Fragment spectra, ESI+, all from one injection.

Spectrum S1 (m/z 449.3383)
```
449.339 / 10000 <precursor>
98.984 / 2656
155.011 / 2637
183.042 / 1764
343.193 / 994
95.086 / 567 <C7H11+>
142.904 / 517
268.132 / 484
81.088 / 438
78.953 / 432
115.839 / 410
```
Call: Tentative composition C29H46NaO2+. Another ion of the same compound would help confirm this. RT 514 s.

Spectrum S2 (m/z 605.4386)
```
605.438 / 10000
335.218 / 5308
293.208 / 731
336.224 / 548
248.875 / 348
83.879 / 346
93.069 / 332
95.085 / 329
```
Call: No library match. Formula: undetermined. Small ions: 95.085 C7H11+, 93.069 C7H9+. RT 469 s.

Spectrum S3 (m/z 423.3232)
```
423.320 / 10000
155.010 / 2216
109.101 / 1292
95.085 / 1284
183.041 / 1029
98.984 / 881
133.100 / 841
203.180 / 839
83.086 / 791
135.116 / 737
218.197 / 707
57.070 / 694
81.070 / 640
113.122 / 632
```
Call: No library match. Tentative formulas, best first: C22H48O5P+ 0.24. Small ions: 135.116 C10H15+, 133.100 C10H13+, 109.101 C8H13+, 95.085 C7H11+, 83.086 C6H11+, 81.070 C6H9+, 57.070 C4H9+. RT 506 s.

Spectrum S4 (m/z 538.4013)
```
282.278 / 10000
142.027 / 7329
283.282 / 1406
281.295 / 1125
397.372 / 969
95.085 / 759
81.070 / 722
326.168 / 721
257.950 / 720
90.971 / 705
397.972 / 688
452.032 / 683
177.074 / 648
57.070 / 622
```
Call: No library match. Formula: undetermined. Small ions: 95.085 C7H11+, 81.070 C6H9+, 57.070 C4H9+. RT 491 s.

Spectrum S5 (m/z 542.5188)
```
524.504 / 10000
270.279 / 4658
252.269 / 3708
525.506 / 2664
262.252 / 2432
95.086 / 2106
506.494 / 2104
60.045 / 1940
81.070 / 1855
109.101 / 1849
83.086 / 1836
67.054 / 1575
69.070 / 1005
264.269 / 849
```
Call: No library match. Formula: undetermined. Small ions: 109.101 C8H13+, 95.086 C7H11+, 83.086 C6H11+, 81.070 C6H9+, 69.070 C5H9+, 67.054 C5H7+, 60.045 C2H6NO+. RT 585 s.

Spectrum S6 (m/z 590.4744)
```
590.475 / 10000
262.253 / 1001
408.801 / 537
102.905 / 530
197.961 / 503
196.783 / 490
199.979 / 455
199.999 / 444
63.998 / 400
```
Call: Composition C34H65NNaO5+; not identified further. Another ion of the same compound would help confirm this. RT 612 s.

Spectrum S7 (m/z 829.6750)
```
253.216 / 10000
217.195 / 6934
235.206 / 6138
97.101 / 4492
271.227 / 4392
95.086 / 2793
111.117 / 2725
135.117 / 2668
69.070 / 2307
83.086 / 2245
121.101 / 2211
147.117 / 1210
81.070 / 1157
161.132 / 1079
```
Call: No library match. Formula: undetermined. Small ions: 161.132 C12H17+, 147.117 C11H15+, 135.117 C10H15+, 121.101 C9H13+, 111.117 C8H15+, 97.101 C7H13+, 95.086 C7H11+, 83.086 C6H11+, 81.070 C6H9+, 69.070 C5H9+. RT 473 s.

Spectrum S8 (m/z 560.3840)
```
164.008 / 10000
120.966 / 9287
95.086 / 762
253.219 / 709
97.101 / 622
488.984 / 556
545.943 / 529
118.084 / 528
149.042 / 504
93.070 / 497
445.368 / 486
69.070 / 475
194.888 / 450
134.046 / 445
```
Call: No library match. Formula: undetermined. Small ions: 97.101 C7H13+, 95.086 C7H11+. RT 492 s.

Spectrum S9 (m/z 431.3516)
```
167.070 / 10000 <C9H11O3+>
151.075 / 1741 <C9H11O2+>
165.091 / 1714 <C10H13O2+>
431.350 / 1667 <precursor>
71.086 / 1646 <C5H11+>
207.102 / 1500 <C12H15O3+>
57.070 / 1270 <C4H9+>
203.107 / 861 <C13H15O2+>
177.092 / 835
248.895 / 831
412.495 / 779
135.012 / 736
307.682 / 736
354.738 / 723
```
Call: Tentative composition C28H47O3+. A better scan would help confirm this. RT 582 s.
Candidates for C28H46O3 [M+H]+, with the chance of each: CC(=CCC1=C(O)C(C)=C(C)C(=O)C1=O)CCCC(C)CCCC(C)CCCC(C)C, p=0.21 | CC1=C(C)C2=C(CCC(C)(CCCC(C)CCCC(C)CCCC(C)C)O2)C(=O)C1=O, p=0.15 | none of these, p=0.64

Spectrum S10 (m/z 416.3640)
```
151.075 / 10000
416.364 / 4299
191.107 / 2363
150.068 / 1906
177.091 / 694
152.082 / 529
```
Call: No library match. Tentative formulas, best first: C24H51NO2P+ 0.13. Small ions: 152.082 C7H10N3O+. RT 592 s.

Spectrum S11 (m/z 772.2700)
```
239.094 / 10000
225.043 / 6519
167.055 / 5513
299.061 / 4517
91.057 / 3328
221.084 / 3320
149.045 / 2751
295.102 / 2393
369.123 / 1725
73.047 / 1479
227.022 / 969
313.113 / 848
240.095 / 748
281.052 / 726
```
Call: Reads as siloxane background ion. RT 536 s.

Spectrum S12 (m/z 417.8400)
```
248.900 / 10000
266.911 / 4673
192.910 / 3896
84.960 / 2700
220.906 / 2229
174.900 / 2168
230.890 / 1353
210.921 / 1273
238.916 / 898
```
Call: Reads as inorganic or metal-containing ion. RT 721 s.

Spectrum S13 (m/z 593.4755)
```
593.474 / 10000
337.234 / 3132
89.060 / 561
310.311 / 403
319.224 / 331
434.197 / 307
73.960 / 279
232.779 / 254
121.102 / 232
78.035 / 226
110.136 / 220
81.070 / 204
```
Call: Tentative composition C36H65O6+. Another ion of the same compound would help confirm this. RT 535 s.

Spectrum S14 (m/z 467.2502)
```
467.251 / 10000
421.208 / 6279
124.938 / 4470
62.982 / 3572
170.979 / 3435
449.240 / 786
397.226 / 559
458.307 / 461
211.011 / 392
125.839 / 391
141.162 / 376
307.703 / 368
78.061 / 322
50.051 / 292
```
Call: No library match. Formula: undetermined. Neutral losses: H2O to 449.240, C2H6O to 421.208. RT 474 s.

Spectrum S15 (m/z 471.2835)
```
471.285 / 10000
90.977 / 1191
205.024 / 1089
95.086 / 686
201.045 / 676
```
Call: Composition C23H45NaO6P+; not identified further. Another ion of the same compound would help confirm this. RT 480 s.

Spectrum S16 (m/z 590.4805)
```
348.257 / 10000 <C18H38NO3S+>
124.006 / 9336 <C2H6NO3S+>
366.266 / 7637 <C18H40NO4S+>
334.240 / 7266 <C17H36NO3S+>
352.252 / 5308 <C17H38NO4S+>
95.086 / 2678 <C7H11+>
81.070 / 2452 <C6H9+>
572.471 / 1427 <C33H66NO4S+>
109.101 / 997 <C8H13+>
252.267 / 875
83.086 / 853 <C6H11+>
57.070 / 836 <C4H9+>
105.996 / 806 <C2H4NO2S+>
367.275 / 751
```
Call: Ion C33H68NO5S+, likely [M+H]+ of C33H67NO5S; structure open. RT 705 s.
Candidates for C33H67NO5S [M+H]+, with the chance of each: 2-(hexadecanoylamino)-3-hydroxyheptadecane-1-sulfonic acid, CCCCCCCCCCCCCCCC(=O)NC(CS(=O)(=O)O)C(O)CCCCCCCCCCCCCC, p=0.18 | none of these, p=0.82

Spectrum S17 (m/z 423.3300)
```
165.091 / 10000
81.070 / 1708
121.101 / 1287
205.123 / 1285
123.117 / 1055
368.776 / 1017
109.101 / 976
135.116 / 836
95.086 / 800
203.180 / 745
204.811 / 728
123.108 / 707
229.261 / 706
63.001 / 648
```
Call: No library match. Tentative formulas, best first: C22H47O7+ 0.63. The first would be C22H46O7 as [M+H]+. If C22H47O7+: fragment formulas: 205.123 C13H17O2+, 203.180 C15H23+, 165.091 C10H13O2+, 135.116 C10H15+, 123.117 C9H15+, 121.101 C9H13+, 109.101 C8H13+, 95.086 C7H11+, 81.070 C6H9+. RT 561 s.

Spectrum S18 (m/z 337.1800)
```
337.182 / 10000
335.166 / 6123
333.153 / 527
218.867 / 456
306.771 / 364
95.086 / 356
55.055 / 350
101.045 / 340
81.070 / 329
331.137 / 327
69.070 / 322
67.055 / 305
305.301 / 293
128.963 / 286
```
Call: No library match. Formula: undetermined. Small ions: 95.086 C7H11+, 81.070 C6H9+, 69.070 C5H9+, 55.055 C4H7+. RT 506 s.

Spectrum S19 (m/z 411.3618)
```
411.362 / 10000 <precursor>
83.086 / 9248 <C6H11+>
69.070 / 3164 <C5H9+>
97.065 / 2761 <C6H9O+>
57.070 / 1385 <C4H9+>
81.070 / 1334 <C6H9+>
55.055 / 1021 <C4H7+>
109.065 / 862 <C7H9O+>
119.047 / 842
250.202 / 773
156.056 / 752
71.086 / 746 <C5H11+>
51.986 / 739
67.091 / 724
```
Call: [M+H]+ of C29H46O; best candidate, uncertain: Stigmasta-4,22-dien-3-one, CCC(C=CC(C)C1CCC2C3CCC4=CC(=O)CCC4(C)C3CCC12C)C(C)C. RT 611 s.
Candidates for C29H46O [M+H]+, with the chance of each: Stigmasta-4,22-dien-3-one, CCC(C=CC(C)C1CCC2C3CCC4=CC(=O)CCC4(C)C3CCC12C)C(C)C, p=0.56 | none of these, p=0.44

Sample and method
Organism or sample type: Mus musculus
Instrument: Q Exactive
Sample metadata: extract: methanol-water (1:1); time: necropsy; material: stool; treatment: MV; strain: C57BL/6N; latitude and longitude as deposited: 42.06 N, 87.67 W; method: C18 reverse phase, positive mode, Q Exactive; sleep: sleep deprivation
Study: ONR Primary - Stool
Repository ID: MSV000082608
